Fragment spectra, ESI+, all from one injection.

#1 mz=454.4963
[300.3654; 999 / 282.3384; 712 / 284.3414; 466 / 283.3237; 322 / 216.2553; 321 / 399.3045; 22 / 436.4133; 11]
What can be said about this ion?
Composition C30H64NO+; not identified further. A better scan would help confirm this. Observed at 4187 s.

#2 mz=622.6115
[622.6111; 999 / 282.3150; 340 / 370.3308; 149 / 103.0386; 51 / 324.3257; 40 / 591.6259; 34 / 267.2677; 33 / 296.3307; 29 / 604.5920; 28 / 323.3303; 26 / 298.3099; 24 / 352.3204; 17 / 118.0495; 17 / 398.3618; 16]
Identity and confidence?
Ion formula probably C40H80NO3+. A better scan would help confirm this. Observed at 4194 s.
Annotated peaks: 103.0386: C4H7O3+; 118.0495: C4H8NO3+; 267.2677: C18H35O+; 282.3150: C19H40N+; 296.3307: C20H42N+; 298.3099: C19H40NO+; 323.3303: C22H43O+; 324.3257: C21H42NO+; 352.3204: C22H42NO2+; 370.3308: C22H44NO3+; 398.3618: C24H48NO3+; 622.6111: C40H80NO3+ (precursor)

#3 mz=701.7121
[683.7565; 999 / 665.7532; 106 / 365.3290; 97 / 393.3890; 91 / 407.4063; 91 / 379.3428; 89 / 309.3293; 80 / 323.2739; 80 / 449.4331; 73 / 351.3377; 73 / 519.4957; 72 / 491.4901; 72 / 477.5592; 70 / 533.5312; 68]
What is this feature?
Ion formula probably C48H93O2+. A better scan would help confirm this. Some main peaks are unassigned, so the spectrum may be mixed. Observed at 4197 s.

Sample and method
Species: Homo sapiens
Acquired on: LTQ Orbitrap Velos
Preparation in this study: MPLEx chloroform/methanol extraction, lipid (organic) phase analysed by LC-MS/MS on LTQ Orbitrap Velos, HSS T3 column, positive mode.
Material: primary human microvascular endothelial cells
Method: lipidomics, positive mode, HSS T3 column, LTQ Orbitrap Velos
Time: 24 h
Treatment: icMERS-CoV infection
Extract: MPLEx chloroform phase (lipids)
Data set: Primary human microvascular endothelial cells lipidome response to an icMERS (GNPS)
